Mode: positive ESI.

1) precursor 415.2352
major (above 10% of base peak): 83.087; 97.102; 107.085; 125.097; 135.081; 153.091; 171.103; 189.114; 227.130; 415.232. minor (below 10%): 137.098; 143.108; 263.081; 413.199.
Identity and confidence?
Best ion formula, uncertain: C21H35O8+. Estimated probability 0.67. Eluted at 288 s.
Peak formulas, by exact mass: 415.232 precursor; 227.130 C12H19O4+; 189.114 C9H17O4+; 171.103 C9H15O3+; 153.091 C9H13O2+; 143.108 C8H15O2+; 137.098 C9H13O+; 135.081 C9H11O+; 125.097 C8H13O+; 107.085 C8H11+; 97.102 C7H13+; 83.087 C6H11+

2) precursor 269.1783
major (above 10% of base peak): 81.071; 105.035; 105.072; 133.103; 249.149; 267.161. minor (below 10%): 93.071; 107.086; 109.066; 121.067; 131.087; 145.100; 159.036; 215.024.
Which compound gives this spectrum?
Best ion formula, uncertain: C15H25O4+. A better scan would help confirm this. Eluted at 270 s.

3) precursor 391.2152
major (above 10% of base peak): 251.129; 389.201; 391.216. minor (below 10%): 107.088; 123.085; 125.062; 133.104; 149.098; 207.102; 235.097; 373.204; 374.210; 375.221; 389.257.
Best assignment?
Losses from the precursor: H2O to 373.204. By mass alone: 107.088 C8H11+. Eluted at 257 s.

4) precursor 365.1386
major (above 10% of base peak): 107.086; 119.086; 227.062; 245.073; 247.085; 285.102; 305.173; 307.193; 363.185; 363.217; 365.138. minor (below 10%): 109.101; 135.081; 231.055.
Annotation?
Composition C20H22NaO5+; not identified further. Another ion of the same compound would help confirm this. Eluted at 292 s.

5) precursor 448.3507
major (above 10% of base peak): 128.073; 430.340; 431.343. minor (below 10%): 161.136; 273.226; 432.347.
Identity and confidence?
Best ion formula, uncertain: C26H46N3O3+. A better scan would help confirm this. Estimated probability 0.65. Eluted at 248 s.
Peak formulas, by exact mass: 430.340 C26H44N3O2+

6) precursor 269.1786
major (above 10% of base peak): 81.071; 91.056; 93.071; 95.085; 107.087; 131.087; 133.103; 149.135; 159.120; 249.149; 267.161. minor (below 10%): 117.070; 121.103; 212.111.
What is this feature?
Best ion formula, uncertain: C15H25O4+. Eluted at 266 s.

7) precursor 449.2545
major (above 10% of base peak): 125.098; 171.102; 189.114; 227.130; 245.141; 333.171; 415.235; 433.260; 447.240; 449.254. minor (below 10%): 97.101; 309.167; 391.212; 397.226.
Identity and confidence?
Best ion formula, uncertain: C25H37O7+. Another ion of the same compound would help confirm this. Estimated probability 0.51. Eluted at 285 s.
Peak formulas, by exact mass: 449.254 precursor; 397.226 C21H33O7+; 391.212 C22H31O6+; 333.171 C19H25O5+; 309.167 C17H25O5+; 245.141 C12H21O5+; 227.130 C12H19O4+; 189.114 C9H17O4+; 171.102 C9H15O3+; 125.098 C8H13O+; 97.101 C7H13+

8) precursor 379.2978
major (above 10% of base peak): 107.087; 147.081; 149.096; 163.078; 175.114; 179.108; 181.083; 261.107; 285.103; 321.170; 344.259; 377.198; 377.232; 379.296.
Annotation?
Best ion formula, uncertain: C22H39N2O3+. A better scan would help confirm this. Eluted at 293 s.

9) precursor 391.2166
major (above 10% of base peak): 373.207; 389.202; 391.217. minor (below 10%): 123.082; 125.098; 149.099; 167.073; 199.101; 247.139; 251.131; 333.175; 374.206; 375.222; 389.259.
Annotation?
Losses from the precursor: H2O to 373.207. By mass alone: 125.098 C8H13O+. Eluted at 246 s.

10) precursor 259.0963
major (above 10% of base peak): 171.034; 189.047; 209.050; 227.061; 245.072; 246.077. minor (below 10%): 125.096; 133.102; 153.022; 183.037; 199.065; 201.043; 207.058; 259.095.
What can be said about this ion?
Likely iron adduct ion: FeC9H24O3Na+. Estimated probability 0.88. Eluted at 286 s.

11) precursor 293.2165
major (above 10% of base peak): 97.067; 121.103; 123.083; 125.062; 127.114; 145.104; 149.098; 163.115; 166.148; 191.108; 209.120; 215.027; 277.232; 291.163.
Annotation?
By mass alone: 97.067 C6H9O+. Eluted at 259 s.

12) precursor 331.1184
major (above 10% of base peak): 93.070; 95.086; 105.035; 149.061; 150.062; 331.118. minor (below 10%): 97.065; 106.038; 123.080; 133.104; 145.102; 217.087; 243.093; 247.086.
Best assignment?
Best ion formula, uncertain: C18H19O6+. Estimated probability 0.78. Eluted at 284 s.
Peak formulas, by exact mass: 331.118 precursor; 217.087 C13H13O3+; 149.061 C9H9O2+; 145.102 C11H13+; 123.080 C8H11O+; 105.035 C7H5O+; 97.065 C6H9O+; 95.086 C7H11+; 93.070 C7H9+

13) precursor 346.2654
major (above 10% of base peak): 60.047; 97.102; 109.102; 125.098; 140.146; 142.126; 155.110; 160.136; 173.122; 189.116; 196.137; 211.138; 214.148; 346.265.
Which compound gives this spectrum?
By mass alone: 109.102 C8H13+, 97.102 C7H13+. Eluted at 242 s.

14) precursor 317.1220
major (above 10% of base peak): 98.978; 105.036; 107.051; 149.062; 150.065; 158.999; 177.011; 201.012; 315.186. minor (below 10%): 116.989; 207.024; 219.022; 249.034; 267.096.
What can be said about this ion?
Best ion formula, uncertain: C14H21O8+. The call may need more than this one scan. Some main peaks are unassigned, so the spectrum may be mixed. Eluted at 244 s.

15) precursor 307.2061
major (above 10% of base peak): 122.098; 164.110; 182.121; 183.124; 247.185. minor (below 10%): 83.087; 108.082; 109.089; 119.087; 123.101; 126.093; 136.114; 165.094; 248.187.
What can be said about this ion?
Losses from the precursor: C2H4O2 to 247.185. By mass alone: 122.098 C8H12N+, 83.087 C6H11+. Eluted at 260 s.

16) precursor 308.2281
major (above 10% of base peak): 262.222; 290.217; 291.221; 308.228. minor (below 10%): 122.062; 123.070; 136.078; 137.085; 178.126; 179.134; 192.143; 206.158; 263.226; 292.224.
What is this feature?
Losses from the precursor: H2O to 290.217, CH2O2 to 262.222. Eluted at 250 s.

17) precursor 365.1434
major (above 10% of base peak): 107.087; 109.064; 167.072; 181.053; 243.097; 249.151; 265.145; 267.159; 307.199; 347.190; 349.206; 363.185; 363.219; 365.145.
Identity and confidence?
By mass alone: 107.087 C8H11+. Eluted at 255 s.

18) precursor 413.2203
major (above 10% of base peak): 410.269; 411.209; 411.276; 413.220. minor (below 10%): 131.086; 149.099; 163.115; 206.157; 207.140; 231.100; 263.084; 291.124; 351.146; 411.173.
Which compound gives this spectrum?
Best ion formula, uncertain: C19H34NaO8+. Another ion of the same compound would help confirm this. Eluted at 263 s.

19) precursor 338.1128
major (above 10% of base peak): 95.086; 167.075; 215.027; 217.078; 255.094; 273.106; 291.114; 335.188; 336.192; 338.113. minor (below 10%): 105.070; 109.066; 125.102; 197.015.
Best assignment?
By mass alone: 95.086 C7H11+. Eluted at 264 s.

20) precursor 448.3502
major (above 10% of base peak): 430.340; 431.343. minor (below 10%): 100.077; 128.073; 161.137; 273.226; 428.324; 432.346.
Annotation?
Best ion formula, uncertain: C26H46N3O3+. A better scan would help confirm this. Estimated probability 0.72. Eluted at 242 s.
Peak formulas, by exact mass: 430.340 C26H44N3O2+

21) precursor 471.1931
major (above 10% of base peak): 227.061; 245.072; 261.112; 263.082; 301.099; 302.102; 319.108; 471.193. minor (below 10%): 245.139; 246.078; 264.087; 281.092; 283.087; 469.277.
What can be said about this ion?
Formula candidates: C28H27N2O5+ (score 0.21, explains 94%). Eluted at 289 s.

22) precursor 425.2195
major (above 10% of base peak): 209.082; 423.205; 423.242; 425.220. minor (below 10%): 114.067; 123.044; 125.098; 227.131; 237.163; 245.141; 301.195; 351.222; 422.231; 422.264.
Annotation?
Losses from the precursor: C2H2O3 to 351.222. By mass alone: 125.098 C8H13O+. Eluted at 262 s.

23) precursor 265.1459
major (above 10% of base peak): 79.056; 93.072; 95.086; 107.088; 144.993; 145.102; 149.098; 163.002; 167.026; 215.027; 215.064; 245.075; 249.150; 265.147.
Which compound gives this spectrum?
By mass alone: 95.086 C7H11+, 79.056 C6H7+. Eluted at 257 s.

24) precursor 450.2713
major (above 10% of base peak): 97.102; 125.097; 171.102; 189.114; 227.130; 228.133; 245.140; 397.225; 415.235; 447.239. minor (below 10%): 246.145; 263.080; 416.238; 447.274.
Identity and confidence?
Best ion formula, uncertain: C21H40NO9+. Eluted at 292 s.
Peak formulas, by exact mass: 415.235 C21H35O8+; 397.225 C21H33O7+; 245.140 C12H21O5+; 227.130 C12H19O4+; 189.114 C9H17O4+; 171.102 C9H15O3+; 125.097 C8H13O+; 97.102 C7H13+

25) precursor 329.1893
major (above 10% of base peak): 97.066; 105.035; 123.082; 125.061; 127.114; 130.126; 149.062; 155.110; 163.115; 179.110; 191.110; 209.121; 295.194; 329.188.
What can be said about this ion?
By mass alone: 127.114 C8H15O+, 125.061 C7H9O2+, 123.082 C8H11O+. Eluted at 260 s.

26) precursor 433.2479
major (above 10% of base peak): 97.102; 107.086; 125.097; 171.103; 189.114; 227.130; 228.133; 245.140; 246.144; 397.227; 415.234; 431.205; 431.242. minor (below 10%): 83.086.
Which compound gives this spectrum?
Likely magnesium adduct ion: MgC18H39N3O5S+. Estimated probability 0.54. Eluted at 288 s.

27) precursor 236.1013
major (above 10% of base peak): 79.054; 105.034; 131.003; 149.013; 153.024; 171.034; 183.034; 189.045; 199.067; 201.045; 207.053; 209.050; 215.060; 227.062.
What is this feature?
Unassigned. Eluted at 288 s.

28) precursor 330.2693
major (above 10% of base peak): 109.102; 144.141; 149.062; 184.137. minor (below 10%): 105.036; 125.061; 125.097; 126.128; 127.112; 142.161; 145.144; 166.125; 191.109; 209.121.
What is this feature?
By mass alone: 142.161 C9H20N+, 126.128 C8H16N+, 109.102 C8H13+. Eluted at 263 s.

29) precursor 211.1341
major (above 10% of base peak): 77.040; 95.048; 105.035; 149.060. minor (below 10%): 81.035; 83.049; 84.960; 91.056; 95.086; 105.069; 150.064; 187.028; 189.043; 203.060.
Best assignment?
Likely formula C12H18O3 ([M+H]+, ion C12H19O3+). A better scan would help confirm this. Estimated probability 0.79. Eluted at 295 s.
Peak formulas, by exact mass: 149.060 C9H9O2+; 105.069 C8H9+; 105.035 C7H5O+; 95.086 C7H11+; 95.048 C6H7O+; 91.056 C7H7+; 83.049 C5H7O+; 81.035 C5H5O+; 77.040 C6H5+

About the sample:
Source: Homo sapiens
Mass spectrometer: impact
Preparation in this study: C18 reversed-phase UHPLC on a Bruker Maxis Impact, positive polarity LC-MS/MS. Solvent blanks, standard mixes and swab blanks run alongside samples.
Run details: method: C18 RP-UHPLC, positive mode, Bruker Maxis Impact; material: Stool
Title: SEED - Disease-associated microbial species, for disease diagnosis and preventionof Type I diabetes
